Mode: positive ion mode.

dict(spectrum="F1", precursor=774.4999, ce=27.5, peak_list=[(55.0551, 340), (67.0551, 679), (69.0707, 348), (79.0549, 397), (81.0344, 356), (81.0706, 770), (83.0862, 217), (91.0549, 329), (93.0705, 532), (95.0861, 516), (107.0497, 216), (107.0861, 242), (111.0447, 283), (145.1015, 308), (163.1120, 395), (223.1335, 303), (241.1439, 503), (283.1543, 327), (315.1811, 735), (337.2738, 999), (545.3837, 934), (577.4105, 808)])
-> Small ions: 163.1120 C11H15O+, 145.1015 C11H13+, 111.0447 C6H7O2+, 107.0861 C8H11+, 107.0497 C7H7O+, 95.0861 C7H11+, 93.0705 C7H9+, 91.0549 C7H7+, 83.0862 C6H11+, 79.0549 C6H7+. Often a marker: 91.0549 (benzyl or tropylium); isomers are possible.

dict(spectrum="F2", precursor=774.4634, ce=27.5, peak_list=[(55.0551, 428, "C4H7+"), (67.0551, 900, "C5H7+"), (69.0707, 407, "C5H9+"), (79.0549, 829, "C6H7+"), (81.0342, 859, "C5H5O+"), (81.0706, 999, "C6H9+"), (83.0862, 467, "C6H11+"), (91.0548, 827, "C7H7+"), (93.0705, 679, "C7H9+"), (95.0498, 441, "C6H7O+"), (95.0862, 405, "C7H11+"), (105.0704, 665, "C8H9+"), (107.0860, 505, "C8H11+"), (119.0859, 520, "C9H11+"), (133.1014, 395, "C10H13+"), (193.1225, 537, "C12H17O2+"), (211.1329, 868, "C12H19O3+"), (275.2005, 392, "C18H27O2+"), (285.1695, 755, "C15H25O5+"), (349.2374, 414, "C21H33O4+"), (479.3002, 567, "C27H43O7+"), (559.3632, 406)])
-> Likely formula C39H64O14 ([M+NH4]+, ion C39H68NO14+).

dict(spectrum="F3", precursor=774.4636, ce=27.5, peak_list=[(55.0552, 402, "C4H7+"), (67.0551, 842, "C5H7+"), (79.0550, 779, "C6H7+"), (81.0342, 739, "C5H5O+"), (81.0706, 812, "C6H9+"), (83.0863, 402, "C6H11+"), (91.0549, 999, "C7H7+"), (93.0705, 855, "C7H9+"), (95.0498, 387, "C6H7O+"), (95.0862, 424, "C7H11+"), (105.0704, 811, "C8H9+"), (107.0860, 444, "C8H11+"), (119.0859, 607, "C9H11+"), (121.1013, 302, "C9H13+"), (131.0859, 486, "C10H11+"), (133.1013, 579, "C10H13+"), (147.1169, 507, "C11H15+"), (193.1225, 595, "C12H17O2+"), (211.1333, 657, "C12H19O3+"), (259.2060, 339, "C18H27O+"), (285.1692, 556), (333.2425, 362, "C21H33O3+")])
-> Likely formula C39H64O14 ([M+NH4]+, ion C39H68NO14+).

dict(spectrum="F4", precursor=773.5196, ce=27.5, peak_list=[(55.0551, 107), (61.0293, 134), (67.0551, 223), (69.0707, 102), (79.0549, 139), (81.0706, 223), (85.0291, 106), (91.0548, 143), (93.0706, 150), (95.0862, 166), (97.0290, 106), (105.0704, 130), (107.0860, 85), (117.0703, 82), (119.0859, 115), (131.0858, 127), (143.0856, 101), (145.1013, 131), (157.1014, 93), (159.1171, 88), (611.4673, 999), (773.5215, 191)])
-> Neutral losses: C6H10O5 to 611.4673. Small ions: 159.1171 C12H15+, 157.1014 C12H13+, 145.1013 C11H13+, 143.0856 C11H11+, 131.0858 C10H11+, 119.0859 C9H11+, 117.0703 C9H9+, 107.0860 C8H11+, 105.0704 C8H9+, 97.0290 C5H5O2+, 95.0862 C7H11+, 93.0706 C7H9+, 91.0548 C7H7+, 85.0291 C4H5O2+.

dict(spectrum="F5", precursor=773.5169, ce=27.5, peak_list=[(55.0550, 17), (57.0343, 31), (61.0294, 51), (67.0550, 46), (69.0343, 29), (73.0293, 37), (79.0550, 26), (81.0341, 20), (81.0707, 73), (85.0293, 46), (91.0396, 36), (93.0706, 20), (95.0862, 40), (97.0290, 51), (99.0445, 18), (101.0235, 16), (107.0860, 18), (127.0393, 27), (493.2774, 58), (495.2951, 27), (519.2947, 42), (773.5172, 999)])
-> Small ions: 127.0393 C6H7O3+, 107.0860 C8H11+, 101.0235 C4H5O3+, 99.0445 C5H7O2+, 97.0290 C5H5O2+, 95.0862 C7H11+, 93.0706 C7H9+, 91.0396 C3H7O3+, 81.0341 C5H5O+.

dict(spectrum="F6", precursor=772.4481, ce=27.5, peak_list=[(55.0552, 491, "C4H7+"), (67.0551, 823, "C5H7+"), (69.0707, 425, "C5H9+"), (79.0550, 860, "C6H7+"), (81.0343, 471, "C5H5O+"), (81.0706, 976, "C6H9+"), (83.0862, 374, "C6H11+"), (91.0549, 707, "C7H7+"), (93.0705, 819, "C7H9+"), (95.0498, 365, "C6H7O+"), (95.0863, 431, "C7H11+"), (105.0704, 573, "C8H9+"), (107.0861, 563, "C8H11+"), (119.0859, 394, "C9H11+"), (163.1121, 369, "C11H15O+"), (227.1277, 313, "C12H19O4+"), (275.2014, 389, "C18H27O2+"), (283.1541, 999, "C15H23O5+"), (291.1955, 460, "C18H27O3+"), (477.2855, 777, "C27H41O7+"), (557.3473, 526), (575.3581, 354, "C33H51O8+")])
-> Likely formula C39H62O14 ([M+NH4]+, ion C39H66NO14+).

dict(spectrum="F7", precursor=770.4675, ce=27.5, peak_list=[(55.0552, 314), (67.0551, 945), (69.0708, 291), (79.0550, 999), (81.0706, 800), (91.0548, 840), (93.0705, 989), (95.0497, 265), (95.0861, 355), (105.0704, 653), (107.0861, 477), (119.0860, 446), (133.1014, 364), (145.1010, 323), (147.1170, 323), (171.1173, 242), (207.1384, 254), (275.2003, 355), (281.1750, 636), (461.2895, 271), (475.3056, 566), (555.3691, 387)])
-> Small ions: 171.1173 C13H15+, 147.1170 C11H15+, 145.1010 C11H13+, 133.1014 C10H13+, 119.0860 C9H11+, 107.0861 C8H11+, 105.0704 C8H9+, 95.0861 C7H11+, 95.0497 C6H7O+, 93.0705 C7H9+, 91.0548 C7H7+, 81.0706 C6H9+. Often a marker: 91.0548 (benzyl or tropylium); isomers are possible.

dict(spectrum="F8", precursor=770.4315, ce=27.5, peak_list=[(55.0552, 316, "C4H7+"), (67.0551, 466, "C5H7+"), (69.0707, 273, "C5H9+"), (79.0550, 565, "C6H7+"), (81.0706, 465, "C6H9+"), (83.0500, 175, "C5H7O+"), (83.0862, 190, "C6H11+"), (91.0548, 419, "C7H7+"), (93.0705, 528, "C7H9+"), (95.0497, 180, "C6H7O+"), (95.0861, 286, "C7H11+"), (105.0704, 330, "C8H9+"), (107.0861, 237, "C8H11+"), (117.0703, 192, "C9H9+"), (119.0860, 249, "C9H11+"), (145.1013, 231, "C11H13+"), (163.1119, 212, "C11H15O+"), (281.1752, 182, "C16H25O4+"), (283.1543, 768, "C15H23O5+"), (291.1956, 999, "C18H27O3+"), (365.2327, 457, "C21H33O5+"), (573.3427, 910, "C33H49O8+")])
-> Likely formula C39H60O14 ([M+NH4]+, ion C39H64NO14+).

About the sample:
Study organism: Perilla frutescens
Acquired on: Q Exactive
Project: Reference metabolome of Perilla frutescens, several tissues, redundant spectra removed
